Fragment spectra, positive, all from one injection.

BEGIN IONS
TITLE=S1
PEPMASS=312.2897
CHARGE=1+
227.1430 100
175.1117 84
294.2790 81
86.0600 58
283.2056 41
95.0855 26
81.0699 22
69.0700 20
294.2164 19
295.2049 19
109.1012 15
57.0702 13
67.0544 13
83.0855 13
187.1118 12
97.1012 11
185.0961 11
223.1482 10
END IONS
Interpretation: C19H38NO2+; most likely C19H37NO2 as [M+H]+. No structure assigned. Some main peaks are unassigned, so the spectrum may be mixed. It comes off at 377 s.

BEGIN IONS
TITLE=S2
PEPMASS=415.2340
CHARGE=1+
58.0654 100 C3H8N+
312.1705 63 C18H22N3O2+
119.0856 59 C9H11+
415.2368 32 precursor
272.2091 31
254.1985 27
171.1492 26 C9H19N2O+
256.1808 24 C16H22N3+
271.2057 24 C19H27O+
199.1444 18 C10H19N2O2+
253.1950 17 C19H25+
302.1500 17 C16H20N3O3+
217.0973 16 C12H13N2O2+
330.1809 16 C18H24N3O3+
189.1021 15 C11H13N2O+
358.2129 12 C20H28N3O3+
238.1549 12 C12H20N3O2+
133.0648 11 C9H9O+
END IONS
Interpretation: Tentatively Tentoxin, CC(C)CC1NC(=O)C(C)N(C)C(=O)CNC(=O)C(=Cc2ccccc2)N(C)C1=O or a related isomer (C22H30N4O4, [M+H]+). Estimated probability 0.62. It comes off at 375 s.
Structure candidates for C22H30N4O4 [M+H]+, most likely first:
Tentoxin, CC(C)CC1NC(=O)C(C)N(C)C(=O)CNC(=O)C(=Cc2ccccc2)N(C)C1=O, p=0.62
CCCCC1NC(=O)C(C)N(C)C(=O)CNC(=O)C(=Cc2ccccc2)N(C)C1=O, p=0.06
CC(C)CC1NC(=O)C(=Cc2ccccc2)N(C)C(=O)CNC(=O)C(C)N(C)C1=O, p=0.05
not listed, p=0.27

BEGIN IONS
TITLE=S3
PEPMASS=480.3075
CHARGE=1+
308.2946 100 C20H38NO+
309.2979 13
445.2949 2
END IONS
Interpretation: Tentatively GP-NAE 18:1, CCCCCCCCC=CCCCCCCCC(=O)NCCOP(=O)(O)OCC(O)CO or a related isomer (C23H46NO7P, [M+H]+). Estimated probability 0.60. It comes off at 376 s.
Structure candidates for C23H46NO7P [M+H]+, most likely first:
GP-NAE 18:1, CCCCCCCCC=CCCCCCCCC(=O)NCCOP(=O)(O)OCC(O)CO, p=0.60
CCCCCCCCC=CCCCCCCCC(=O)C(CN)OP(=O)(O)OCC(O)CO, p=0.04
not listed, p=0.36

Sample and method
Organism or sample type: Alternaria
Instrument: Q Exactive
Method: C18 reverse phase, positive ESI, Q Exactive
Material: fungal culture extract
Extract: ethyl acetate
Time: 3 weeks
Project: Chemical and Genetic Fungal Diversity
